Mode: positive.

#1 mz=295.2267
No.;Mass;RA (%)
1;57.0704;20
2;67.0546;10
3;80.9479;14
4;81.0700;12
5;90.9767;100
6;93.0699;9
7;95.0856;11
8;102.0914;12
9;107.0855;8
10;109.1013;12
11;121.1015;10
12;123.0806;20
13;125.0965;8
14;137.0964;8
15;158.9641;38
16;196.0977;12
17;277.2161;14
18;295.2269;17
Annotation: Ion formula C18H31O3+; adduct and structure open. Much of the strong signal is not assigned to this ion. Eluted at 4.1 min.

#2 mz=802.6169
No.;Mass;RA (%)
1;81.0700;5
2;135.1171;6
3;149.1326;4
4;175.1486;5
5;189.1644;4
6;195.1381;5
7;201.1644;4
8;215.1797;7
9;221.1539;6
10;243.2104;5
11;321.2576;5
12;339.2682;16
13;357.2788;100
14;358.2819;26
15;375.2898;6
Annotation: Tentative composition C48H84NO8+. This ion alone may not settle the call. Eluted at 4.9 min.
Peaks: 375.2898 = C24H39O3+ | 357.2788 = C24H37O2+ | 339.2682 = C24H35O+ | 321.2576 = C24H33+ | 243.2104 = C18H27+ | 221.1539 = C14H21O2+ | 215.1797 = C16H23+ | 201.1644 = C15H21+ | 195.1381 = C12H19O2+ | 189.1644 = C14H21+ | 175.1486 = C13H19+ | 149.1326 = C11H17+ | 135.1171 = C10H15+ | 81.0700 = C6H9+

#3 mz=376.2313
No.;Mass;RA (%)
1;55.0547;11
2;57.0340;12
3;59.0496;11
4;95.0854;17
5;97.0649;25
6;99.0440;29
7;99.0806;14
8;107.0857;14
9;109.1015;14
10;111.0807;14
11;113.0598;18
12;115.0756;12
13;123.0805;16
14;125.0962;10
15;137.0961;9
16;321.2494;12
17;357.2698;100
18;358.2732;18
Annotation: By mass alone: 125.0962 C8H13O+, 123.0805 C8H11O+, 115.0756 C6H11O2+, 113.0598 C6H9O2+, 111.0807 C7H11O+, 109.1015 C8H13+, 107.0857 C8H11+, 99.0806 C6H11O+, 97.0649 C6H9O+, 95.0854 C7H11+, 59.0496 C3H7O+, 57.0340 C3H5O+, 55.0547 C4H7+. Eluted at 4.2 min.

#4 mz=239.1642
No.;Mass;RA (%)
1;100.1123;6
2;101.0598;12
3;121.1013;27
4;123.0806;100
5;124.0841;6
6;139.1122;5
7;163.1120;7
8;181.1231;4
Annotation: Ion C14H23O3+, likely [M+H]+ of C14H22O3; structure open. Eluted at 3.6 min.
Peaks: 181.1231 = C11H17O2+ loss of C3H6O | 163.1120 = C11H15O+ loss of C3H8O2 | 139.1122 = C9H15O+ loss of C5H8O2 | 123.0806 = C8H11O+ loss of C6H12O2 | 121.1013 = C9H13+ loss of C5H10O3 | 101.0598 = C5H9O2+ loss of C9H14O

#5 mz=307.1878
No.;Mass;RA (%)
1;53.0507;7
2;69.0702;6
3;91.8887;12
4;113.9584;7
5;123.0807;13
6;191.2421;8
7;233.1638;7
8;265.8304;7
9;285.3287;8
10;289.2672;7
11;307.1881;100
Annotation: Tentative composition C16H28NaO4+. This ion alone may not settle the call. Eluted at 4.6 min.

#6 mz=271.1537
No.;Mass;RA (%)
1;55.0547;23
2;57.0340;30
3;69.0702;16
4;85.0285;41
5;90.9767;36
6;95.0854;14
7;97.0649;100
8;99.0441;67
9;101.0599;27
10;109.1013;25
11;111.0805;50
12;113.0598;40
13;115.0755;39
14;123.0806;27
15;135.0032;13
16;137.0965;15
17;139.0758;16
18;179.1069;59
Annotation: Ion C14H23O5+, likely [M+H]+ of C14H22O5; structure open. Eluted at 3.9 min.
Peaks: 179.1069 = C11H15O2+ loss of C3H8O3 | 139.0758 = C8H11O2+ loss of C6H12O3 | 137.0965 = C9H13O+ loss of C5H10O4 | 123.0806 = C8H11O+ loss of C6H12O4 | 115.0755 = C6H11O2+ loss of C8H12O3 | 113.0598 = C6H9O2+ loss of C8H14O3 | 111.0805 = C7H11O+ loss of C7H12O4 | 109.1013 = C8H13+ loss of C6H10O5 | 101.0599 = C5H9O2+ loss of C9H14O3 | 99.0441 = C5H7O2+ loss of C9H16O3 | 97.0649 = C6H9O+ loss of C8H14O4 | 95.0854 = C7H11+ loss of C7H12O5 | 85.0285 = C4H5O2+ loss of C10H18O3 | 69.0702 = C5H9+ | 57.0340 = C3H5O+ | 55.0547 = C4H7+

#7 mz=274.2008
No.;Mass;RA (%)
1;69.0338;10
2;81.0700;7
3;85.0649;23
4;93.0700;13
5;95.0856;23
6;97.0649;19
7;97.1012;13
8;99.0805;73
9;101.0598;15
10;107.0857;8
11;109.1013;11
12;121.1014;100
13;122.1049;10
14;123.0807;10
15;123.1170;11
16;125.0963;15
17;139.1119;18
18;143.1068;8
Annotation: Ion C14H28NO4+, likely [M+NH4]+ of C14H24O4; structure open. Eluted at 4.0 min.
Peaks: 143.1068 = C8H15O2+ loss of C6H13NO2 | 139.1119 = C9H15O+ loss of C5H13NO3 | 125.0963 = C8H13O+ loss of C6H15NO3 | 123.1170 = C9H15+ loss of C5H13NO4 | 123.0807 = C8H11O+ loss of C6H17NO3 | 121.1014 = C9H13+ loss of C5H15NO4 | 109.1013 = C8H13+ loss of C6H15NO4 | 107.0857 = C8H11+ loss of C6H17NO4 | 101.0598 = C5H9O2+ loss of C9H19NO2 | 99.0805 = C6H11O+ loss of C8H17NO3 | 97.1012 = C7H13+ loss of C7H15NO4 | 97.0649 = C6H9O+ loss of C8H19NO3 | 95.0856 = C7H11+ loss of C7H17NO4 | 93.0700 = C7H9+ loss of C7H19NO4 | 85.0649 = C5H9O+ loss of C9H19NO3 | 81.0700 = C6H9+ loss of C8H19NO4 | 69.0338 = C4H5O+

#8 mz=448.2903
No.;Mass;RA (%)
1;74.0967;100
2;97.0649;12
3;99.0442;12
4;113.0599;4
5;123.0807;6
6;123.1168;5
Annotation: Tentative composition C22H42NO8+. Eluted at 4.6 min.
Peaks: 123.1168 = C9H15+ | 123.0807 = C8H11O+ | 113.0599 = C6H9O2+ | 99.0442 = C5H7O2+ | 97.0649 = C6H9O+

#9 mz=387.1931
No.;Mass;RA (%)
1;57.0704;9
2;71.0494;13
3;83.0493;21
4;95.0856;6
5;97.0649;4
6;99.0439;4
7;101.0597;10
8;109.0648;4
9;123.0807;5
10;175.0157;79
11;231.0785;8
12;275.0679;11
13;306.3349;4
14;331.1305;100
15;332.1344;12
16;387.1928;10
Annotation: Tentative composition C21H27N2O5+. Eluted at 4.7 min.
Peaks: 387.1928 = C21H27N2O5+ (precursor) | 331.1305 = C17H19N2O5+ loss of C4H8 | 275.0679 = C13H11N2O5+ loss of C8H16 | 123.0807 = C8H11O+ | 109.0648 = C7H9O+ | 101.0597 = C5H9O2+ | 99.0439 = C5H7O2+ | 97.0649 = C6H9O+ | 95.0856 = C7H11+ | 83.0493 = C5H7O+ | 71.0494 = C4H7O+ | 57.0704 = C4H9+

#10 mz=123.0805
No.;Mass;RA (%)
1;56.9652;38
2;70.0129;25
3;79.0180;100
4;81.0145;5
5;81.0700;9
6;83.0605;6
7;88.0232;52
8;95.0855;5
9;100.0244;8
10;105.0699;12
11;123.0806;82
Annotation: Ion C8H11O+, likely [M+H]+ of C8H10O; structure open. Eluted at 4.1 min.

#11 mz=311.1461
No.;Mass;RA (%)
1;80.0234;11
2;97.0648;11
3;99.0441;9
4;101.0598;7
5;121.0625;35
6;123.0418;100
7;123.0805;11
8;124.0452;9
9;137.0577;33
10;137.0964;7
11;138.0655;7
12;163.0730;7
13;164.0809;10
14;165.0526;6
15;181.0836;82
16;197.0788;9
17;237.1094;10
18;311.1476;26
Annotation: Tentative composition C14H24NaO6+. This ion alone may not settle the call. Eluted at 3.5 min.
Peaks: 311.1476 = C14H24NaO6+ (precursor) | 237.1094 = C11H18NaO4+ loss of C3H6O2 | 197.0788 = C8H14NaO4+ loss of C6H10O2 | 181.0836 = C8H14NaO3+ loss of C6H10O3 | 165.0526 = C7H10NaO3+ loss of C7H14O3 | 163.0730 = C8H12NaO2+ loss of C6H12O4 | 137.0964 = C9H13O+ loss of C5H11NaO5 | 137.0577 = C6H10NaO2+ loss of C8H14O4 | 123.0805 = C8H11O+ loss of C6H13NaO5 | 123.0418 = C5H8NaO2+ loss of C9H16O4 | 121.0625 = C6H10NaO+ loss of C8H14O5 | 101.0598 = C5H9O2+ | 99.0441 = C5H7O2+ | 97.0648 = C6H9O+

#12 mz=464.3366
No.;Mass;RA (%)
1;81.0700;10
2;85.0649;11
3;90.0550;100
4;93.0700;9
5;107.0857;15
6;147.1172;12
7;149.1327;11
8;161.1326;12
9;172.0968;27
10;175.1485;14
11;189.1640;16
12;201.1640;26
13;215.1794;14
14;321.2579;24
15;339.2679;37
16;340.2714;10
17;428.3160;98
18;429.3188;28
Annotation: Likely Ala-DCA, CC(NC(=O)CCC(C)C1CCC2C3CCC4CC(O)CCC4(C)C3CC(O)C12C)C(=O)O or a close isomer (C27H45NO5, [M+H]+). Eluted at 4.5 min.
Peaks: 428.3160 = C27H42NO3+ loss of 2 H2O | 339.2679 = C24H35O+ loss of C3H11NO4 | 321.2579 = C24H33+ loss of C3H13NO5 | 215.1794 = C16H23+ | 201.1640 = C15H21+ | 189.1640 = C14H21+ | 175.1485 = C13H19+ | 172.0968 = C8H14NO3+ | 161.1326 = C12H17+ | 149.1327 = C11H17+ | 147.1172 = C11H15+ | 107.0857 = C8H11+ | 93.0700 = C7H9+ | 90.0550 = C3H8NO2+ | 85.0649 = C5H9O+ | 81.0700 = C6H9+

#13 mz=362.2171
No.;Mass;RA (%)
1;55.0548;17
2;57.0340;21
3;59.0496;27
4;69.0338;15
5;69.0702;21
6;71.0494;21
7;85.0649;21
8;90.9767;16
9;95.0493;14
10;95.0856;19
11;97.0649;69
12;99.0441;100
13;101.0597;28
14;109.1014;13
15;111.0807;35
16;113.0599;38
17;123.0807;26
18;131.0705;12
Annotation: Ion C17H32NO7+, likely [M+NH4]+ of C17H28O7; structure open. Eluted at 4.6 min.
Peaks: 131.0705 = C6H11O3+ | 123.0807 = C8H11O+ | 113.0599 = C6H9O2+ | 111.0807 = C7H11O+ | 109.1014 = C8H13+ | 101.0597 = C5H9O2+ | 99.0441 = C5H7O2+ | 97.0649 = C6H9O+ | 95.0856 = C7H11+ | 95.0493 = C6H7O+ | 85.0649 = C5H9O+ | 71.0494 = C4H7O+ | 69.0702 = C5H9+ | 69.0338 = C4H5O+ | 59.0496 = C3H7O+ | 57.0340 = C3H5O+ | 55.0548 = C4H7+

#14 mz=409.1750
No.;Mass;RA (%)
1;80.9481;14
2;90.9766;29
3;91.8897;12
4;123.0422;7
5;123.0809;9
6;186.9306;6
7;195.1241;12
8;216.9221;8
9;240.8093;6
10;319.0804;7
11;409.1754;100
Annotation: Tentative composition C21H26N2NaO5+. This ion alone may not settle the call. Eluted at 4.7 min.

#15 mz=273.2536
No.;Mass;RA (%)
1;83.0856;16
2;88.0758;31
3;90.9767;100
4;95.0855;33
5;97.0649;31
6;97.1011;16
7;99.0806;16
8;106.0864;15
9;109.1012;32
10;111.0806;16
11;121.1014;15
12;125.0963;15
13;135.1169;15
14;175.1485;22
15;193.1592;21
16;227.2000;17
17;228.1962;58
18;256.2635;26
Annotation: Neutral losses: C2H7N to 228.1962. By mass alone: 109.1012 C8H13+, 106.0864 C4H12NO2+, 99.0806 C6H11O+, 97.1011 C7H13+, 95.0855 C7H11+, 88.0758 C4H10NO+, 83.0856 C6H11+. Eluted at 4.2 min.

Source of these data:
Species: Clostridium sordelli
MS platform: Q Exactive
Preparation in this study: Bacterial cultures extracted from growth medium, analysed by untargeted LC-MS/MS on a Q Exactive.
Sample metadata: treatment: bile acids added; strain: G001950115 | Paraclostridium sordellii A032; material: bacterial culture; time: 72 h
Project: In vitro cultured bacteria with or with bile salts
